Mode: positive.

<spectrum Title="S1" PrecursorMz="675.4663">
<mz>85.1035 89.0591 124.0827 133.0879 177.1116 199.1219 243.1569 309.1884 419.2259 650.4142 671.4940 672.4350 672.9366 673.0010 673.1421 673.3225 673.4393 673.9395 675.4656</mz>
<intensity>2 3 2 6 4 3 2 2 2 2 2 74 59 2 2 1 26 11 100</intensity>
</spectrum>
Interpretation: Best ion formula, uncertain: C34H68NaO11+. Some main peaks are unassigned, so the spectrum may be mixed. Retention 7.4 min.

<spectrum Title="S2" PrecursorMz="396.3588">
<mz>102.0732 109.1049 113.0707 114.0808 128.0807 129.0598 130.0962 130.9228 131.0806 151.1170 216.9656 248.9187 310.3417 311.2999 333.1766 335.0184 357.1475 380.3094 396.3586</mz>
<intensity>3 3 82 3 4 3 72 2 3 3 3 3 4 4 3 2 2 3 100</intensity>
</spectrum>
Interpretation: Main product ions: 128.0807 C5H10N3O+, 113.0707 C5H9N2O+. Best ion formula, uncertain: C23H46N3O2+. Confidence 0.81. Retention 7.2 min.

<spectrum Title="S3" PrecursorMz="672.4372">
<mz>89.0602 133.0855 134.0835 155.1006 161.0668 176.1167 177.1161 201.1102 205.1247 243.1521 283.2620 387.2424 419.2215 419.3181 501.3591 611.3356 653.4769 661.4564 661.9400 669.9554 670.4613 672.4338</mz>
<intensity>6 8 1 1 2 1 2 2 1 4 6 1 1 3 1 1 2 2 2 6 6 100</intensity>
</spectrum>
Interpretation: Small ions: 133.0855 C6H13O3+, 89.0602 C4H9O2+. Possible markers: 133.0855 (polyethylene glycol unit), 89.0602 (polyethylene glycol unit). Formula: undetermined. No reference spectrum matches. Retention 7.4 min.

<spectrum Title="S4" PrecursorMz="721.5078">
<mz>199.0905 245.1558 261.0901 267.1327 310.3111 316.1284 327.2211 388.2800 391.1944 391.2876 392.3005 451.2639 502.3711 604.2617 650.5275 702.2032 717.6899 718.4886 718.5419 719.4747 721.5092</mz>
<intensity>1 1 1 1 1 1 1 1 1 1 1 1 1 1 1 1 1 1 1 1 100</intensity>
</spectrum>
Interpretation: Best ion formula, uncertain: C36H74NaO12+. This ion alone may not settle the call. Retention 7.0 min.

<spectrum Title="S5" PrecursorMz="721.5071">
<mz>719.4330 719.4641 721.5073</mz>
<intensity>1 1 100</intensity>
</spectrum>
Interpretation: Best ion formula, uncertain: C36H74NaO12+. This ion alone may not settle the call. Retention 7.0 min.

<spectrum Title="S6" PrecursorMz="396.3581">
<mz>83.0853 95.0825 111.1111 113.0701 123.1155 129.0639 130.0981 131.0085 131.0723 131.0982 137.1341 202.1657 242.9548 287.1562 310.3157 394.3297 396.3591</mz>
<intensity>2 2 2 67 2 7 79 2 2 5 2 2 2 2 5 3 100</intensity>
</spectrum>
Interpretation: Best ion formula, uncertain: C23H46N3O2+. A better scan would help confirm this. Confidence 0.79. Retention 7.2 min.

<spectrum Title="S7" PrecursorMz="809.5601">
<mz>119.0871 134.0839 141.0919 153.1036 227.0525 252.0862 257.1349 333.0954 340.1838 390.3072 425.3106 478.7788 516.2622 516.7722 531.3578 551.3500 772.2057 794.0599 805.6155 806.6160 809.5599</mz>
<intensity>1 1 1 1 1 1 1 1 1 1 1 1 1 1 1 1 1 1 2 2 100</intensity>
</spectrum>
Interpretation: Best ion formula, uncertain: C40H82NaO14+. This ion alone may not settle the call. Retention 7.0 min.

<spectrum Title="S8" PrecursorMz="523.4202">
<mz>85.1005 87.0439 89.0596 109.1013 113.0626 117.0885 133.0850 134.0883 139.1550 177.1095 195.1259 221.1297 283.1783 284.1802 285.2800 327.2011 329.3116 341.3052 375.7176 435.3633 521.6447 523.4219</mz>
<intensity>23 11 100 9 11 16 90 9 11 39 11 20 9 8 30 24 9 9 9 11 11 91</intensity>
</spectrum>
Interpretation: C28H59O8+; most likely C28H58O8 as [M+H]+. No structure assigned. A better scan would help confirm this. Confidence 0.76. Retention 7.1 min.
Chance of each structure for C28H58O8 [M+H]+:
CCCCCCCCCCCCCCOCCOCCOCCOCCOCCOCCOCCO 0.35
CCCCCCCCOCCOCCOCCOCCOCCOCCOCCOCCCCCC 0.04
something else 0.61

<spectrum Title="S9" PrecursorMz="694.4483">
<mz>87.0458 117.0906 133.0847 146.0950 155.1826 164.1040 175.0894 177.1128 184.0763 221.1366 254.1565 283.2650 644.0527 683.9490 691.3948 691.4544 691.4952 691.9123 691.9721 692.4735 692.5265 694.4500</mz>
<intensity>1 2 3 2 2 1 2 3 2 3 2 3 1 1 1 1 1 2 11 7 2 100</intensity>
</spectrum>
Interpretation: Formula: undetermined. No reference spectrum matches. Retention 7.4 min.

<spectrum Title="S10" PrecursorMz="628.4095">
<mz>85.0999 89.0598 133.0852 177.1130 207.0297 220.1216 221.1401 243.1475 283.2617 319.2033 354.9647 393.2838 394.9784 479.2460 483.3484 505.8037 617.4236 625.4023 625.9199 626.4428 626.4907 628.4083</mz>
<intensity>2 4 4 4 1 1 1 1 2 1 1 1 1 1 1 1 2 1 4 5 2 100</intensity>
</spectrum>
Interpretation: Best ion formula, uncertain: C30H62NO10S+. A better scan would help confirm this. Retention 7.4 min.

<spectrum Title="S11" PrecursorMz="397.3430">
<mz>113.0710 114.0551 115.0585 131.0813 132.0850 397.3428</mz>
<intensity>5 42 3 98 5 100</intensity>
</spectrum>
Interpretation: Fragment formulas: 131.0813 C5H11N2O2+, 114.0551 C5H8NO2+. C23H45N2O3+; most likely C23H44N2O3 as [M+H]+. No structure assigned. Confidence 0.79. Retention 7.3 min.
Chance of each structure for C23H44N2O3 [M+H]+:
CCCCCCCCCCCCCCCCCC(=O)NCCN1CCOC1=O (in silico) 0.16
something else 0.84

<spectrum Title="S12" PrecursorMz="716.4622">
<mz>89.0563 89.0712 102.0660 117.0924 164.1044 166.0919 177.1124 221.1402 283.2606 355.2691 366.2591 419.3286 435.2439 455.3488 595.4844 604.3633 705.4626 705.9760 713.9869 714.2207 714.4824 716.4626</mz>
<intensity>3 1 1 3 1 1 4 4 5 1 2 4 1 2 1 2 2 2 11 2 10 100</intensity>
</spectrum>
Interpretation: Best ion formula, uncertain: C34H70NO12S+. A better scan would help confirm this. Retention 7.3 min.

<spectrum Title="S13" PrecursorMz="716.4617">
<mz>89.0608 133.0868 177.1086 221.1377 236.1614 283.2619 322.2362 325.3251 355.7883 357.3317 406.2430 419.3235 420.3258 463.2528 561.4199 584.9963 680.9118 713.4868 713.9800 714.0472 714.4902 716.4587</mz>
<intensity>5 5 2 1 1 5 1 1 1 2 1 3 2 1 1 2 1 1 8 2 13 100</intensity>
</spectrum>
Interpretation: Best ion formula, uncertain: C34H70NO12S+. Retention 7.4 min.

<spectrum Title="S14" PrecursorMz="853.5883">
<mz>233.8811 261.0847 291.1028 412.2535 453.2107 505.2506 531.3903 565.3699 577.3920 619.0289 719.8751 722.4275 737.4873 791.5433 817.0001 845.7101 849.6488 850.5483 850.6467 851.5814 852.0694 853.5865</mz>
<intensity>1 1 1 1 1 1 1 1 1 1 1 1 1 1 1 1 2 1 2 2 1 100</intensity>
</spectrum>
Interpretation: Best ion formula, uncertain: C42H86NaO15+. This ion alone may not settle the call. Retention 6.9 min.

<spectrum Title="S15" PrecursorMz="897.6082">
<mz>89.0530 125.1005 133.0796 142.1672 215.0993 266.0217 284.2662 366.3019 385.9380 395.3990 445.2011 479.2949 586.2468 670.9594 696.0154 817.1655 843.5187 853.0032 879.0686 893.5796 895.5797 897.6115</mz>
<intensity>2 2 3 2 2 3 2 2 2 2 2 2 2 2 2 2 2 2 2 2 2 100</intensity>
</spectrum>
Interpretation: Best ion formula, uncertain: C44H90NaO16+. This ion alone may not settle the call. Retention 6.9 min.

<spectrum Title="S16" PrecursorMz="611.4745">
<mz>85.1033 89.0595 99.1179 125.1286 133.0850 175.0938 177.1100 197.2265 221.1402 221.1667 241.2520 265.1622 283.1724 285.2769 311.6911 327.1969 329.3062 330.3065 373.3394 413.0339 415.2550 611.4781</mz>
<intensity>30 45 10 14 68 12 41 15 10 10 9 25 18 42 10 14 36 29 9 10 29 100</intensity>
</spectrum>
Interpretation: Small ions: 89.0595 C4H9O2+. Possible markers: 89.0595 (polyethylene glycol unit). Formula: undetermined. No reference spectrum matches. Retention 7.1 min.

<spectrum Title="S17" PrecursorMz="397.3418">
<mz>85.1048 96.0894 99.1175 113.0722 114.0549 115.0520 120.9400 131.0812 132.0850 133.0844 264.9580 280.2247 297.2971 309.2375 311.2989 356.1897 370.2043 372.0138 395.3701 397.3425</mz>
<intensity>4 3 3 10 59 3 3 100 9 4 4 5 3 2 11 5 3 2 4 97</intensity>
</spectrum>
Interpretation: Small ions: 131.0812 C5H11N2O2+, 114.0549 C5H8NO2+. Tentative formulas, best first: C23H45N2O3+ 0.22. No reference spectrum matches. Retention 7.3 min.

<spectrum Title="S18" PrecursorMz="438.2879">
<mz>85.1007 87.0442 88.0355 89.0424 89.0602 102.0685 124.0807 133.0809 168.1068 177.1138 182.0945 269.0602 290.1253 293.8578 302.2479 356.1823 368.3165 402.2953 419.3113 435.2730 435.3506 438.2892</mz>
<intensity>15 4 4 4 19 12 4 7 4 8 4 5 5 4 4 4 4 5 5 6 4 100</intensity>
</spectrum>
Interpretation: Small ions: 89.0602 C4H9O2+, 87.0442 C4H7O2+, 85.1007 C6H13+. Possible markers: 89.0602 (polyethylene glycol unit). Formula: undetermined. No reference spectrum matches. Retention 7.0 min.

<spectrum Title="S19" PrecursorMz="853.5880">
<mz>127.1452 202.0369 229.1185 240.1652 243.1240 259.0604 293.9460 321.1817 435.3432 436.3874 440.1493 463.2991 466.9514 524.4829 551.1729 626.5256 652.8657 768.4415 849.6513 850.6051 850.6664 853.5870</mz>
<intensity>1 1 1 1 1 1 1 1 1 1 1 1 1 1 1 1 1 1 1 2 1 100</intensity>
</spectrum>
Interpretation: Best ion formula, uncertain: C42H86NaO15+. This ion alone may not settle the call. Retention 7.0 min.

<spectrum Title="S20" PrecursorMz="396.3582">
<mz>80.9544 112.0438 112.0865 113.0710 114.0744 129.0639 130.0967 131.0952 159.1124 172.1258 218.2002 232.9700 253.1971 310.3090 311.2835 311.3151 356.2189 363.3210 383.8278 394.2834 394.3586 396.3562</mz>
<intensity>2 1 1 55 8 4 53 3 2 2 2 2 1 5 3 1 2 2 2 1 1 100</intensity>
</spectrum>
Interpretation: Best ion formula, uncertain: C23H46N3O2+. A better scan would help confirm this. Confidence 0.79. Retention 7.1 min.

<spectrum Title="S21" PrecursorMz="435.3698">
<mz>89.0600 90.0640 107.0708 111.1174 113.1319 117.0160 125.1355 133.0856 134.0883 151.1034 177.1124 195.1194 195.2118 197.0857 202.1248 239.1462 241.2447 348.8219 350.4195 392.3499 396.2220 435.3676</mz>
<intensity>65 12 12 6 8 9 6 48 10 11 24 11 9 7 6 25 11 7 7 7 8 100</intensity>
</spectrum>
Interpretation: C24H51O6+; most likely C24H50O6 as [M+H]+. No structure assigned. A better scan would help confirm this. Confidence 0.73. Retention 7.2 min.
Chance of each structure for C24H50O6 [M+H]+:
CCCCCCCCCCCCCCOCCOCCOCCOCCOCCO 0.34
CCCCCCCCOCCOCCOCCOCCOCCOCCCCCC 0.17
CCCCCCCCCCOCCOCCOCCOCCOCCOCCCC 0.04
CCCCCCCOCCOCCOCCOCCOCCOCCCCCCC 0.04
something else 0.41

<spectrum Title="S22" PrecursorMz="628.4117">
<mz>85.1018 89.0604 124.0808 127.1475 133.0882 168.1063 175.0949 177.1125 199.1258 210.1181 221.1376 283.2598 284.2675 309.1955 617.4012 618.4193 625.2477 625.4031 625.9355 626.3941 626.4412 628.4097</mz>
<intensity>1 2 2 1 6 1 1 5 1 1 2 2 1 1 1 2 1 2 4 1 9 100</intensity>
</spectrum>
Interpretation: Best ion formula, uncertain: C30H62NO10S+. A better scan would help confirm this. Retention 7.4 min.
